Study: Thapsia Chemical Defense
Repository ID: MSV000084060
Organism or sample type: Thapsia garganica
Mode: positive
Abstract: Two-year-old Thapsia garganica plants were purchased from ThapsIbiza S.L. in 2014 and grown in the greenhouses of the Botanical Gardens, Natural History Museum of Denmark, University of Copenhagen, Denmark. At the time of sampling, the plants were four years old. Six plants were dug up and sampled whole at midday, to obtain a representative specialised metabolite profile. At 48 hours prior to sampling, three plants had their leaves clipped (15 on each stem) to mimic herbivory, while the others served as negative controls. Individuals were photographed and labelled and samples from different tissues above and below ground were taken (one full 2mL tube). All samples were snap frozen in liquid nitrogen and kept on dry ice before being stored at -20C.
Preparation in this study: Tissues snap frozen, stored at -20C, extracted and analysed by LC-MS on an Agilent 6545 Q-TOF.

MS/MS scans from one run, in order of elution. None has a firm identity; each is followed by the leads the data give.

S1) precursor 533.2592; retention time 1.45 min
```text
43.0542	166 [C3H7+]
59.0493	168 [C3H7O+]
69.0321	86 [C4H5O+]
71.0481	161 [C4H7O+]
85.0284	168 [C4H5O2+]
93.0697	109 [C7H9+]
97.0272	151 [C5H5O2+]
103.0379	269 [C4H7O3+]
107.0848	173 [C8H11+]
109.0278	112 [C6H5O2+]
111.0783	82
121.1008	141 [C9H13+]
123.0887	108
125.0597	92 [C7H9O2+]
127.0396	257 [C6H7O3+]
149.0957	999 [C10H13O+]
149.1323	143 [C11H17+]
151.1121	163 [C10H15O+]
163.1459	172
173.1331	275 [C13H17+]
191.1432	301 [C13H19O+]
234.0845	82
```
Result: Ion formula probably C25H41O12+. Estimated probability 0.82.

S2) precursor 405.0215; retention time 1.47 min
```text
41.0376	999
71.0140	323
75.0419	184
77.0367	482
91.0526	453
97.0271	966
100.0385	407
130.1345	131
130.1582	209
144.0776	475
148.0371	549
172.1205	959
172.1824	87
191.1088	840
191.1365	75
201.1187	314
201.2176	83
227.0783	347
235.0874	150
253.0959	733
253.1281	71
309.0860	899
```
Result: Small ions: 130.1582 C8H20N+, 130.1345 C6H16N3+, 100.0385 C4H6NO2+, 41.0376 C3H5+. Formula: undetermined. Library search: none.

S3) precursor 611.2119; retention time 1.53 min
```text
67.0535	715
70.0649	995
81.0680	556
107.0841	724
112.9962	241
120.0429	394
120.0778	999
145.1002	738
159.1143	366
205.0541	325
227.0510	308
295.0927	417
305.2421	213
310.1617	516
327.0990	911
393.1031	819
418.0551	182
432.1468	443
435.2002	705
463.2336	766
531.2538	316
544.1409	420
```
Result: Precursor loses SO3 to 531.2538. Small ions: 145.1002 C11H13+, 70.0649 C4H8N+, 67.0535 C5H7+. Formula: undetermined. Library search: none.

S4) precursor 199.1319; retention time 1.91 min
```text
41.0375	999 [C3H5+]
41.0652	62
43.0174	605 [C2H3O+]
43.0526	87
45.0147	103
45.0330	62 [C2H5O+]
51.0220	126 [C4H3+]
53.0382	222 [C4H5+]
55.0536	939 [C4H7+]
57.0703	283 [C4H9+]
67.0529	112 [C5H7+]
77.0383	407 [C6H5+]
81.0685	151 [C6H9+]
83.0491	92 [C5H7O+]
91.0535	101 [C7H7+]
92.0611	90
97.0629	147
103.0522	157
106.0754	62
107.0485	105 [C7H7O+]
115.0524	97
155.0842	109
```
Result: Ion C11H19O3+, likely [M+H]+ of C11H18O3; structure open. Estimated probability 0.73.

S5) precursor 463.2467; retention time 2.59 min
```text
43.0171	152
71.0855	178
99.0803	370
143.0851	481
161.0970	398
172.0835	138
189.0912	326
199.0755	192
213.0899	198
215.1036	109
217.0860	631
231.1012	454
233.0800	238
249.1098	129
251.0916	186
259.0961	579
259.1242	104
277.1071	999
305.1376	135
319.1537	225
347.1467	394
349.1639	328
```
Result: Small ions: 143.0851 C11H11+, 71.0855 C5H11+, 43.0171 C2H3O+. Formula: undetermined. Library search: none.

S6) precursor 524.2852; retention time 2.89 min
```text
157.1010	191 [C12H13+]
171.1166	86 [C13H15+]
217.1219	54 [C14H17O2+]
227.1058	104 [C15H15O2+]
245.1172	999 [C15H17O3+]
```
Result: Ion C27H42NO9+, likely [M+NH4]+ of C27H38O9; structure open. Another ion of the same compound would help confirm this. Estimated probability 0.78.

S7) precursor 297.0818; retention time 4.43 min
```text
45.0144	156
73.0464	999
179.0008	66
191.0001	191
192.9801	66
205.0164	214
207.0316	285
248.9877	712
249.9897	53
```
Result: Likely siloxane background ion. Estimated probability 0.95.

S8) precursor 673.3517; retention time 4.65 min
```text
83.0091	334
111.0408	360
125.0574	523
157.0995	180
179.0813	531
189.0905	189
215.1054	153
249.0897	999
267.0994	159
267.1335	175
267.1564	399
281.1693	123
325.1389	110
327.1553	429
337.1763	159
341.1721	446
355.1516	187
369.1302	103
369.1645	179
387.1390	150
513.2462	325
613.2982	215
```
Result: Candidate ion formulas, none certain: C35H54NaO11+ (97% of fragment height). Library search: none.

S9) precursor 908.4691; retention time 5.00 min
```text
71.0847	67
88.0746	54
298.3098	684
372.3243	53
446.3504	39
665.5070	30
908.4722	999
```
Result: Small ions: 88.0746 C4H10NO+, 71.0847 C5H11+. Formula: undetermined. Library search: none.

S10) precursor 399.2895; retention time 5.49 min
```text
41.0370	418
57.0692	229 [C4H9+]
59.0479	201 [C3H7O+]
67.0532	400 [C5H7+]
79.0535	77 [C6H7+]
81.0712	694
81.1048	69
107.0851	412 [C8H11+]
119.0834	235
125.0969	91 [C8H13O+]
131.0854	999 [C10H11+]
132.1000	115
168.8920	125
172.1211	159
201.1634	107 [C15H21+]
```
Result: Ion formula probably C26H39O3+. Estimated probability 0.70.

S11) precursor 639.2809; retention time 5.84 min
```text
43.0533	213 [C3H7+]
227.1528	221 [C15H19N2+]
239.1539	391 [C16H19N2+]
260.1308	213 [C18H16N2+•]
325.1212	183 [C23H17O2+]
382.1532	217 [C24H20N3O2+]
449.1964	370
459.2191	825 [C30H27N4O+]
463.1759	215
519.2376	719
546.2573	277 [C31H36N3O6+]
547.2692	999
551.2662	343 [C33H35N4O4+]
561.2491	299 [C34H33N4O4+]
566.2417	203 [C34H34N2O6+•]
574.2585	432 [C35H34N4O4+•]
579.2614	424 [C34H35N4O5+]
581.2411	267 [C33H33N4O6+]
594.2596	202 [C35H36N3O6+]
596.2667	291
606.2856	588
639.2789	258 [C36H39N4O7+ (precursor)]
```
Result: Ion formula probably C36H39N4O7+. Likely class: Tetrapyrroles and derivatives. Estimated probability 0.59.
Structure candidates for C36H38N4O7 [M+H]+, most likely first: C=CC1=C(C)C(=CC2=NC(=C3c4[nH]c(C=C5N=C(C=O)C(C)=C5CC)c(C)c4C(=O)C3C(=O)OC)C(CCC(=O)OC)C2C)NC1=O, p=21%; something else, p=79%

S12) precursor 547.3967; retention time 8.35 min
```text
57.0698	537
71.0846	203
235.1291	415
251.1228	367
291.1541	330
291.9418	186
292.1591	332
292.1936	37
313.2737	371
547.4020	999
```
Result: Small ions: 71.0846 C5H11+, 57.0698 C4H9+. Formula: undetermined. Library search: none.

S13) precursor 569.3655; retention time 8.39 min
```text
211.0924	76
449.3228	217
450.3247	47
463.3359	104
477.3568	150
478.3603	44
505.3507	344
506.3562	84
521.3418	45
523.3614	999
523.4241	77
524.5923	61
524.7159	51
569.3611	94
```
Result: Precursor loses CH2O2 to 523.3614, CH2O2 + H2O to 505.3507. Formula: undetermined. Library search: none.

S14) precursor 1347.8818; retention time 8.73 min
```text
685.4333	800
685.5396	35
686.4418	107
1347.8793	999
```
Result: Ion formula probably C84H126NaO8P2+. Another ion of the same compound would help confirm this.
